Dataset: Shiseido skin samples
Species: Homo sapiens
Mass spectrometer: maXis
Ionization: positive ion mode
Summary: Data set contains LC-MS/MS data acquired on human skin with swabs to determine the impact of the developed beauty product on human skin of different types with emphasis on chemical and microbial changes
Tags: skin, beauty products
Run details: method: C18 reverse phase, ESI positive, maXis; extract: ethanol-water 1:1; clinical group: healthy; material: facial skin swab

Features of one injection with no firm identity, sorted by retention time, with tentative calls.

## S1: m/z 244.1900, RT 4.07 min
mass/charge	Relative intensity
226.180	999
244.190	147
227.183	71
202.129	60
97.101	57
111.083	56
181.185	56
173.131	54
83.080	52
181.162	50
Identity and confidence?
C13H26NO3+; most likely C13H25NO3 as [M+H]+. No structure assigned. A better scan would help confirm this.

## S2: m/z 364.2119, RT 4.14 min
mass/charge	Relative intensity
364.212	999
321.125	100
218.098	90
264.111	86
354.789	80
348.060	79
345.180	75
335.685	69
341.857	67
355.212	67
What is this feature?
Best ion formula, uncertain: C20H30NO5+. Another ion of the same compound would help confirm this.

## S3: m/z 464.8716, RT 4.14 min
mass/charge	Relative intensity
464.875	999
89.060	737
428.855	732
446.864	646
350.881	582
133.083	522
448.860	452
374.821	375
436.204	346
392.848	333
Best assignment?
Neutral losses: H2O to 446.864. Low-mass fragments fit 89.060 C4H9O2+. Commonly read as 89.060 (polyethylene glycol unit), though other structures fit.

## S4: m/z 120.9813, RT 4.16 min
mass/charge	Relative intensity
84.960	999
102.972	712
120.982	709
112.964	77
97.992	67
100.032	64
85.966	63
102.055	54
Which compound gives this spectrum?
Likely inorganic or metal-containing ion. A better scan would help confirm this.

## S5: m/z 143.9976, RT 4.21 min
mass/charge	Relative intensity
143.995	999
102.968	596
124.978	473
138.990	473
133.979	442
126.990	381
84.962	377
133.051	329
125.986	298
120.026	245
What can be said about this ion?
Likely inorganic or metal-containing ion.

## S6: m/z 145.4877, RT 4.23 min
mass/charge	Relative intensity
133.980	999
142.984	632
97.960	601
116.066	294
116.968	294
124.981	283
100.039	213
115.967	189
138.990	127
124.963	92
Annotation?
Likely inorganic or metal-containing ion.

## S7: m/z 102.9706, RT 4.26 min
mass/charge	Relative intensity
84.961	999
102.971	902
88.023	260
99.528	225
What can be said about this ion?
Likely inorganic or metal-containing ion. A better scan would help confirm this.

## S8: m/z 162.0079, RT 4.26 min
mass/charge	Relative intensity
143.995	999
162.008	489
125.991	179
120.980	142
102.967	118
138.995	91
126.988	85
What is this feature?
Likely inorganic or metal-containing ion. A better scan would help confirm this.

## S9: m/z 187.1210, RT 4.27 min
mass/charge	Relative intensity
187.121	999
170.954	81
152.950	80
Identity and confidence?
Composition C10H16N2Na+; not identified further. Another ion of the same compound would help confirm this.

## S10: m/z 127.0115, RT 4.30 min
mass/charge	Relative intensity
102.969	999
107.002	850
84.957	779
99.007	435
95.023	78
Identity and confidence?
Likely inorganic or metal-containing ion. A better scan would help confirm this.

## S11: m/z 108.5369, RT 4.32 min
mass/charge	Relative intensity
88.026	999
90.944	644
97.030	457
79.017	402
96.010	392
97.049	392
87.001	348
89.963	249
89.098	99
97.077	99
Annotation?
Not annotated.

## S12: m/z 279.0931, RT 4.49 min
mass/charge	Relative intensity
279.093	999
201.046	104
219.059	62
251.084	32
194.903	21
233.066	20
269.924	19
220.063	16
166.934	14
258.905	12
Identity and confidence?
[M+H]+ of C18H15OP; best candidate, uncertain: Triphenylphosphine oxide, O=P(c1ccccc1)(c1ccccc1)c1ccccc1.

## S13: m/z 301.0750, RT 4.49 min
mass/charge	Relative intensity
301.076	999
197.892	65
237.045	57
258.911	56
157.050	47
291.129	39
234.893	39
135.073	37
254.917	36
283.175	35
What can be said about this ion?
Best ion formula, uncertain: C18H15NaOP+. Another ion of the same compound would help confirm this.

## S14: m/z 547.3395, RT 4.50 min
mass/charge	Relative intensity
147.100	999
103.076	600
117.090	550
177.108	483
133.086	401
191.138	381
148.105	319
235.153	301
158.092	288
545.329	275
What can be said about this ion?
[M+H]+ of C24H50O13; best candidate, uncertain: dodecaethylene glycol, OCCOCCOCCOCCOCCOCCOCCOCCOCCOCCOCCOCCO. A better scan would help confirm this.
Candidates for C24H50O13 [M+H]+, with the chance of each: dodecaethylene glycol, OCCOCCOCCOCCOCCOCCOCCOCCOCCOCCOCCOCCO 58%; COCCOCCOCCOCCOCCOCCOCCOCCOCCOCCOCC(O)CO 5%; other 37%

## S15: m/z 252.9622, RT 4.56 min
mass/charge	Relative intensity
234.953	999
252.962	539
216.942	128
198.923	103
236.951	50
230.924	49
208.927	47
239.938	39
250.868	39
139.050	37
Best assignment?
Likely inorganic or metal-containing ion.

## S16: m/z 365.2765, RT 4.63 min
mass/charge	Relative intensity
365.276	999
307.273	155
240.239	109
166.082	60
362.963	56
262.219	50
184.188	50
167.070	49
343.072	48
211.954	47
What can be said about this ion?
Best ion formula, uncertain: C19H38N2NaO3+. A better scan would help confirm this.

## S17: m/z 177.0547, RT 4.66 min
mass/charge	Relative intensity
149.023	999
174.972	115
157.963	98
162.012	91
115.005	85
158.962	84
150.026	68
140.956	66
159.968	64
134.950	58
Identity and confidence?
C10H9O3+; most likely C10H8O3 as [M+H]+. No structure assigned.
Candidates for C10H10O4 [M+H-H2O]+, with the chance of each: Monoethyl phthalate, CCOC(=O)c1ccccc1C(=O)O 16%; other 84%

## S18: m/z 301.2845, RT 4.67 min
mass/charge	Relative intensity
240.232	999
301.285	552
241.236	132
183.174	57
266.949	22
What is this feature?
Peaks explained: 240.232 C15H30NO+, 183.174 C12H23O+. [M+H]+ of C17H36N2O2; probably lauramidopropyl dimethylamine oxide, CCCCCCCCCCCC(=O)NCCC[N+](C)(C)[O-] or a near isomer.
Candidates for C17H36N2O2 [M+H]+, with the chance of each: lauramidopropyl dimethylamine oxide, CCCCCCCCCCCC(=O)NCCC[N+](C)(C)[O-] 76%; other 24%

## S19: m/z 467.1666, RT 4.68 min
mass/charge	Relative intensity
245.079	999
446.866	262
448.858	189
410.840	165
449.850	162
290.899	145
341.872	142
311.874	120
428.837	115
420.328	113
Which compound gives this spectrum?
Best ion formula, uncertain: C24H28NaO8+. Another ion of the same compound would help confirm this. Much of the strong signal is not assigned to this ion.

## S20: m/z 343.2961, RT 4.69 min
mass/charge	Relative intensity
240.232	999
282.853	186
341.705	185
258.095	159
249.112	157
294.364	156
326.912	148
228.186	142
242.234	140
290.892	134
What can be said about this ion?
Best ion formula, uncertain: C19H39N2O3+.

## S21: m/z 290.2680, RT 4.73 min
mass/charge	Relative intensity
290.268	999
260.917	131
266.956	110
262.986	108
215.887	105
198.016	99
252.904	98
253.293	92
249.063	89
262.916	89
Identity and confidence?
Best ion formula, uncertain: C16H36NO3+. A better scan would help confirm this.

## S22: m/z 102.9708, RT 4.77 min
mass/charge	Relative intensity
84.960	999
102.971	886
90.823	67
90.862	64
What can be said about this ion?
Likely inorganic or metal-containing ion. A better scan would help confirm this.

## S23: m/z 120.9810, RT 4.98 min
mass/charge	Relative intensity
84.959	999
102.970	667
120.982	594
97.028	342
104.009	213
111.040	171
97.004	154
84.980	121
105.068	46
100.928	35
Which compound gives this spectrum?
Likely inorganic or metal-containing ion. A better scan would help confirm this.

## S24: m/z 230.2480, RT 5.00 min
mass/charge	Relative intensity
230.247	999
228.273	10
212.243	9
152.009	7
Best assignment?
Best ion formula, uncertain: C14H32NO+.

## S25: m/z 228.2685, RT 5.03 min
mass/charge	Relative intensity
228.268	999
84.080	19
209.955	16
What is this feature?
Best ion formula, uncertain: C15H34N+. A better scan would help confirm this.

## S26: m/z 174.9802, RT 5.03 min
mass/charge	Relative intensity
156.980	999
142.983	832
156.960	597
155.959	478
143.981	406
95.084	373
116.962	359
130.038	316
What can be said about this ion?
Likely inorganic or metal-containing ion. A better scan would help confirm this.

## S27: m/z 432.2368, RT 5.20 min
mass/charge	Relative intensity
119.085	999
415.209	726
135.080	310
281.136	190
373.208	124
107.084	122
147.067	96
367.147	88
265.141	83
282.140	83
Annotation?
Main product ions: 415.209 C24H31O6+, 281.136 C15H21O5+, 147.067 C6H11O4+, 135.080 C9H11O+, 119.085 C9H11+, 107.084 C8H11+. Best ion formula, uncertain: C24H34NO6+.

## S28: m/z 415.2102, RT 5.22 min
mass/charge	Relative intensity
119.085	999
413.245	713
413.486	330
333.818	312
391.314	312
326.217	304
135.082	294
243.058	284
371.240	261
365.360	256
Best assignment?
Best ion formula, uncertain: C24H31O6+. A better scan would help confirm this. Much of the strong signal is not assigned to this ion.

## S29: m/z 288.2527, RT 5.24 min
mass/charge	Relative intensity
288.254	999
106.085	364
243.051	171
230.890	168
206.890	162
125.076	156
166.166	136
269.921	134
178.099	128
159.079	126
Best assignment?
Composition C16H34NO3+; not identified further. A better scan would help confirm this.

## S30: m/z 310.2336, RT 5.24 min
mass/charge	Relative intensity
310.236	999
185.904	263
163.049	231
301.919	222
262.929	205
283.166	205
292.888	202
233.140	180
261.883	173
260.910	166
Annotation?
Composition C16H33NNaO3+; not identified further. Another ion of the same compound would help confirm this. Much of the strong signal is not assigned to this ion.
